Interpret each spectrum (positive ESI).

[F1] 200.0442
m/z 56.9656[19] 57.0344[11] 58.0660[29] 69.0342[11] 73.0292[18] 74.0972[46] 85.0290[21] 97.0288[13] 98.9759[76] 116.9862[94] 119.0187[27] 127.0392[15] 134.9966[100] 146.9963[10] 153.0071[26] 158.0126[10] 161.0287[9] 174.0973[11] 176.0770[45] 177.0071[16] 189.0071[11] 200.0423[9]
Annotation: Fragments with one fitting formula: 127.0392 C6H7O3+, 97.0288 C5H5O2+, 69.0342 C4H5O+. Collision energy 27.5.

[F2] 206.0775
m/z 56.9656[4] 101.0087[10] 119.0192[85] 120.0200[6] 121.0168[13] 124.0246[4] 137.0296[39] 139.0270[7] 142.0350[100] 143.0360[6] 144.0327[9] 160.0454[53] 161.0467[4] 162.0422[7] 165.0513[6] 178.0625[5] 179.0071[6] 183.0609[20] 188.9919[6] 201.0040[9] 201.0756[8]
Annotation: Probably not a sample metabolite as such: magnesium adduct ion, MgC8H12N3O2+. Collision energy 27.5.

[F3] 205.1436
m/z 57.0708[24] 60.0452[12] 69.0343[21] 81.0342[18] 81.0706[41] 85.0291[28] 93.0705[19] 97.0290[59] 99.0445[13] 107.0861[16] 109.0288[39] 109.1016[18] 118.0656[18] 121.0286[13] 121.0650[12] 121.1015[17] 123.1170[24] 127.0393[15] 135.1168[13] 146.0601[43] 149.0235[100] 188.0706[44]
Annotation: Ion C10H21O4+, likely [M+H]+ of C10H20O4; structure open. Collision energy 27.5.
Peaks:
m/z 57.0708 C4H9+
m/z 69.0343 C4H5O+
m/z 81.0342 C5H5O+
m/z 81.0706 C6H9+
m/z 85.0291 C4H5O2+
m/z 93.0705 C7H9+
m/z 97.0290 C5H5O2+
m/z 99.0445 C5H7O2+
m/z 107.0861 C8H11+
m/z 109.1016 C8H13+
m/z 121.0650 C8H9O+
m/z 121.1015 C9H13+
m/z 123.1170 C9H15+

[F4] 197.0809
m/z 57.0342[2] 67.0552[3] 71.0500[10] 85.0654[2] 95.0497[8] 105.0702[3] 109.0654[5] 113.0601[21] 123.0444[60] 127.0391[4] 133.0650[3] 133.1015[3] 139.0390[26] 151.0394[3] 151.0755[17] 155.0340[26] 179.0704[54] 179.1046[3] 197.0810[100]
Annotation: Tentatively 1-(2,4,6-trihydroxyphenyl)butan-1-one, CCCC(=O)c1c(O)cc(O)cc1O or a related isomer (C10H12O4, [M+H]+). Collision energy 27.5.
Peaks:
m/z 57.0342 C3H5O+
m/z 67.0552 C5H7+
m/z 71.0500 C4H7O+
m/z 85.0654 C5H9O+
m/z 95.0497 C6H7O+
m/z 105.0702 C8H9+
m/z 109.0654 C7H9O+
m/z 113.0601 C6H9O2+
m/z 123.0444 C7H7O2+
m/z 127.0391 C6H7O3+
m/z 133.0650 C9H9O+
m/z 139.0390 C7H7O3+
m/z 151.0394 C8H7O3+
m/z 151.0755 C9H11O2+
m/z 155.0340 C7H7O4+
m/z 179.0704 C10H11O3+
m/z 197.0810 C10H13O4+ precursor
Chance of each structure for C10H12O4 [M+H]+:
1-(2,4,6-trihydroxyphenyl)butan-1-one, CCCC(=O)c1c(O)cc(O)cc1O 40%
2',4',5'-Trihydroxybutyrophenone, CCCC(=O)c1cc(O)c(O)cc1O 4%
something else 56%

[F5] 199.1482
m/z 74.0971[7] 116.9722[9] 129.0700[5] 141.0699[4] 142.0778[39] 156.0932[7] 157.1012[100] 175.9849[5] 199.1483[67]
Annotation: Ion formula probably C15H19+. The call may need more than this one scan. Collision energy 27.5.
Peaks:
m/z 129.0700 C10H9+
m/z 141.0699 C11H9+
m/z 142.0778 C11H10+•
m/z 157.1012 C12H13+
m/z 199.1483 C15H19+ precursor

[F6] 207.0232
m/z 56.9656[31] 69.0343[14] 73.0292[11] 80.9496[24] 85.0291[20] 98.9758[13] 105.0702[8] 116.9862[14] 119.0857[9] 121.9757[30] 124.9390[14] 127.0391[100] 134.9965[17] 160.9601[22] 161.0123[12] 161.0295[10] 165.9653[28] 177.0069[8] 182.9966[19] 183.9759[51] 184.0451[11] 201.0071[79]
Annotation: No annotation. Collision energy 27.5.

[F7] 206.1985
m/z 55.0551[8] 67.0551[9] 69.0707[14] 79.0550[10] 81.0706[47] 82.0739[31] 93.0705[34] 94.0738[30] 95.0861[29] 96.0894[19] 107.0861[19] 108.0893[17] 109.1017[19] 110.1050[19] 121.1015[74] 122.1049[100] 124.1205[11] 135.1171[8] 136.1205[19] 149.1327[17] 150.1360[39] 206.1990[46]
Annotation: Mass differences fit C4H8 to 150.1360. Collision energy 27.5.

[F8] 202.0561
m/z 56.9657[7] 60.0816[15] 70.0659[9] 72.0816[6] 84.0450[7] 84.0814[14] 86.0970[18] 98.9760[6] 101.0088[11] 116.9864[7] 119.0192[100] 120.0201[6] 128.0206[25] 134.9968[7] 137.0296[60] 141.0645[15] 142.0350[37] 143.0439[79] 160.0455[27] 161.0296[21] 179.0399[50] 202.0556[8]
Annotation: Mass differences fit C2H2O to 160.0455, C2H4O2 to 142.0350. Collision energy 27.5.

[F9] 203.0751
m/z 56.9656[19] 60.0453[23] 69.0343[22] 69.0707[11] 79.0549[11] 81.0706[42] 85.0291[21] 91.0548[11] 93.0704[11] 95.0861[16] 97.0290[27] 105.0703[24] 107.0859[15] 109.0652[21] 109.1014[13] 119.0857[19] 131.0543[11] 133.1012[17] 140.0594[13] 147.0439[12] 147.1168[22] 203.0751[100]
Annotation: Fragments with one fitting formula: 109.1014 C8H13+, 109.0652 C7H9O+, 107.0859 C8H11+, 97.0290 C5H5O2+, 95.0861 C7H11+, 93.0704 C7H9+, 85.0291 C4H5O2+, 81.0706 C6H9+, 79.0549 C6H7+. Collision energy 27.5.

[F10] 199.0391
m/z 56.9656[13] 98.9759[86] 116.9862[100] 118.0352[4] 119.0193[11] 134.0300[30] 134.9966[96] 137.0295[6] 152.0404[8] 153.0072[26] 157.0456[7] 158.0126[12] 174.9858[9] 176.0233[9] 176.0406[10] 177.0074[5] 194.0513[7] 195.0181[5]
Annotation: Likely inorganic or metal-containing ion. Collision energy 27.5.

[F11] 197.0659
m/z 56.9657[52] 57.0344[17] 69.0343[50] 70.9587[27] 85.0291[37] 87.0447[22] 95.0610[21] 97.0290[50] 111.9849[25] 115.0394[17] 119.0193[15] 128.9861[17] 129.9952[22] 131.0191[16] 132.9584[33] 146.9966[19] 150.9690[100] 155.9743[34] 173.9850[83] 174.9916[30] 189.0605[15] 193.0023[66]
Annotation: Mass differences fit C6H6 to 119.0193. Fragments with one fitting formula: 95.0610 C5H7N2+, 87.0447 C4H7O2+. Collision energy 27.5.

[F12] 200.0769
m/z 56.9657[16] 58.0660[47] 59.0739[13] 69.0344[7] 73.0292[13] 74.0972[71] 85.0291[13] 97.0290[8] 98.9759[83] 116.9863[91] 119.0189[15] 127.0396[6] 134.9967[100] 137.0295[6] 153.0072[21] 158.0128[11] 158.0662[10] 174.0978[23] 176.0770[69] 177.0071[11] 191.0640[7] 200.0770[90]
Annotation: Mass differences fit C2H2O to 158.0662. Collision energy 27.5.

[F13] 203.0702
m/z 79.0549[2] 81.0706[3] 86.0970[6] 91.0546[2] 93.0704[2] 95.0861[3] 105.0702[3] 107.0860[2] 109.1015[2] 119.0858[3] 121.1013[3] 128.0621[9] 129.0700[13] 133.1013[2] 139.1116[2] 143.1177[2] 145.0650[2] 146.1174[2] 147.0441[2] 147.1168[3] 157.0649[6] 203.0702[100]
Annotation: Mass differences fit CH2O2 to 157.0649, C2H2O3 to 129.0700. Fragments with one fitting formula: 129.0700 C10H9+, 107.0860 C8H11+, 105.0702 C8H9+, 95.0861 C7H11+, 93.0704 C7H9+, 91.0546 C7H7+, 86.0970 C5H12N+, 81.0706 C6H9+, 79.0549 C6H7+. Commonly read as 86.0970 (leucine or isoleucine immonium), though other structures fit. Collision energy 27.5.

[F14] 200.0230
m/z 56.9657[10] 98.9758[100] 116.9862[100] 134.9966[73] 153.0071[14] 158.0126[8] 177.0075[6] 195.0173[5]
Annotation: Probably not a sample metabolite as such: calcium adduct ion, CaC6H10NO4+. Collision energy 27.5.

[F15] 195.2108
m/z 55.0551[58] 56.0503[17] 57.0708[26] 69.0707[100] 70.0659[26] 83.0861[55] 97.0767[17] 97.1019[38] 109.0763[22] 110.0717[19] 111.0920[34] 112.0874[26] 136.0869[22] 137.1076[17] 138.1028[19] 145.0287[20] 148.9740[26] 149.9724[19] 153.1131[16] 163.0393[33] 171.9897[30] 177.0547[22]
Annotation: Fragments with one fitting formula: 97.1019 C7H13+, 83.0861 C6H11+. Collision energy 27.5.

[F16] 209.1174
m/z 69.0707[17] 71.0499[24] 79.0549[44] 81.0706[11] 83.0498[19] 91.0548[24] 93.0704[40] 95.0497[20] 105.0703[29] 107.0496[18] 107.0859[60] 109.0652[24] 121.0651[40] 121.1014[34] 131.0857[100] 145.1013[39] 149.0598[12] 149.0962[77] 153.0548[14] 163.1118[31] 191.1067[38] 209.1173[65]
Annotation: Tentatively 12-hydroxyjasmonic acid, O=C(O)CC1CCC(=O)C1CC=CCCO or a related isomer (C12H18O4, [M+H-H2O]+). Collision energy 27.5.
Peaks:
m/z 69.0707 C5H9+
m/z 71.0499 C4H7O+
m/z 79.0549 C6H7+
m/z 81.0706 C6H9+
m/z 83.0498 C5H7O+
m/z 91.0548 C7H7+
m/z 93.0704 C7H9+
m/z 95.0497 C6H7O+
m/z 105.0703 C8H9+
m/z 107.0496 C7H7O+
m/z 107.0859 C8H11+
m/z 109.0652 C7H9O+
m/z 121.0651 C8H9O+
m/z 121.1014 C9H13+
m/z 131.0857 C10H11+
m/z 145.1013 C11H13+
m/z 149.0598 C9H9O2+
m/z 149.0962 C10H13O+
m/z 153.0548 C8H9O3+
m/z 163.1118 C11H15O+
m/z 191.1067 C12H15O2+
m/z 209.1173 C12H17O3+ precursor
Chance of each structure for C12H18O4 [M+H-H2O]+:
12-hydroxyjasmonic acid, O=C(O)CC1CCC(=O)C1CC=CCCO 23%
4'-hydroxyjasmonic acid, CC(O)C=CCC1C(=O)CCC1CC(=O)O 6%
something else 71%

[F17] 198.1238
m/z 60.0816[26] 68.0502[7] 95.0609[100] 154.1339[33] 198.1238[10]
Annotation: [M+H]+ of C9H15N3O2, probably Hercynine, C[N+](C)(C)C(Cc1cnc[nH]1)C(=O)[O-]. Likely class: Carboxylic acids and derivatives. Collision energy 27.5.
Peaks:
m/z 60.0816 C3H10N+ protonated trimethylamine
m/z 68.0502 C4H6N+
m/z 95.0609 C5H7N2+
m/z 154.1339 C8H16N3+
m/z 198.1238 C9H16N3O2+ precursor
Chance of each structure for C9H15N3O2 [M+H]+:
Hercynine, C[N+](C)(C)C(Cc1cnc[nH]1)C(=O)[O-] 71%
something else 29%

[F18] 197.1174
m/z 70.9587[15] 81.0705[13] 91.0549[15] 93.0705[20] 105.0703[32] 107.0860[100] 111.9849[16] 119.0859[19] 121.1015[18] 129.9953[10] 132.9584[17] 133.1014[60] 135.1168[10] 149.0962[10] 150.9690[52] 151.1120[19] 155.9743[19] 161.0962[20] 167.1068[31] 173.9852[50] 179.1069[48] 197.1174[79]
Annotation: [M+H]+ of C11H16O3, probably Loliolide, CC1(C)CC(O)CC2(C)OC(=O)C=C12. Collision energy 27.5.
Peaks:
m/z 81.0705 C6H9+
m/z 91.0549 C7H7+
m/z 93.0705 C7H9+
m/z 105.0703 C8H9+
m/z 107.0860 C8H11+
m/z 119.0859 C9H11+
m/z 121.1015 C9H13+
m/z 133.1014 C10H13+
m/z 135.1168 C10H15+
m/z 149.0962 C10H13O+
m/z 151.1120 C10H15O+
m/z 161.0962 C11H13O+
m/z 167.1068 C10H15O2+
m/z 179.1069 C11H15O2+
m/z 197.1174 C11H17O3+ precursor
Chance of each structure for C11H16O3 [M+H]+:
Loliolide, CC1(C)CC(O)CC2(C)OC(=O)C=C12 72%
CC1C2CC(C1CO)C1C(=O)OCC21 5%
something else 23%

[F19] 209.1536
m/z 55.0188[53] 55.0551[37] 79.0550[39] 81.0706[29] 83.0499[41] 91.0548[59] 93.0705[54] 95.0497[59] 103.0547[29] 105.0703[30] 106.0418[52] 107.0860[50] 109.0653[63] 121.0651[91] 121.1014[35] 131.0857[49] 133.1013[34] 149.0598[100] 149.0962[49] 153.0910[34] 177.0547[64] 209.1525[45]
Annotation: The ion is C13H21O2+. Collision energy 27.5.
Peaks:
m/z 55.0188 C3H3O+
m/z 55.0551 C4H7+
m/z 79.0550 C6H7+
m/z 81.0706 C6H9+
m/z 83.0499 C5H7O+
m/z 91.0548 C7H7+
m/z 93.0705 C7H9+
m/z 95.0497 C6H7O+
m/z 103.0547 C8H7+
m/z 105.0703 C8H9+
m/z 106.0418 C7H6O+•
m/z 107.0860 C8H11+
m/z 109.0653 C7H9O+
m/z 121.0651 C8H9O+
m/z 121.1014 C9H13+
m/z 131.0857 C10H11+
m/z 133.1013 C10H13+
m/z 149.0962 C10H13O+
m/z 153.0910 C9H13O2+
m/z 209.1525 C13H21O2+ precursor

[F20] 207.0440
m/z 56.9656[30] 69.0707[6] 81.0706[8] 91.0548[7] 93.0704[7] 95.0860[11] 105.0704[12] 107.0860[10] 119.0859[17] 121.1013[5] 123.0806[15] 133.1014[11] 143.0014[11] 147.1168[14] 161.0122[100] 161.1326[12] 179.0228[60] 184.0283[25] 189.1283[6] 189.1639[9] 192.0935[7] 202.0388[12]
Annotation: Fragments with one fitting formula: 123.0806 C8H11O+, 95.0860 C7H11+, 93.0704 C7H9+, 81.0706 C6H9+. Collision energy 27.5.

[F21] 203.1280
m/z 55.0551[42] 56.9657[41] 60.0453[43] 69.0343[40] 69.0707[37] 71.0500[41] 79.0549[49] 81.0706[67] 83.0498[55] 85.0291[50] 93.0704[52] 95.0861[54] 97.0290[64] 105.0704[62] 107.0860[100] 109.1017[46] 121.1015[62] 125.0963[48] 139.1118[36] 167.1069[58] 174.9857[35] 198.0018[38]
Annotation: Mass differences fit 2 H2O to 167.1069, CH2O2 + H2O to 139.1118. Fragments with one fitting formula: 139.1118 C9H15O+, 125.0963 C8H13O+, 109.1017 C8H13+, 95.0861 C7H11+, 85.0291 C4H5O2+, 83.0498 C5H7O+, 81.0706 C6H9+. Collision energy 27.5.

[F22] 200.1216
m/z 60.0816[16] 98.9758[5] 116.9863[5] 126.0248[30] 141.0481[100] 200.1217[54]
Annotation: Ion formula probably C9H18N3S+. Collision energy 27.5.
Peaks:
m/z 60.0816 C3H10N+
m/z 126.0248 C5H6N2S+•
m/z 141.0481 C6H9N2S+
m/z 200.1217 C9H18N3S+ precursor

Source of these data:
Species named by the depositors: Solidago canadensis
MS platform: Q Exactive
Title: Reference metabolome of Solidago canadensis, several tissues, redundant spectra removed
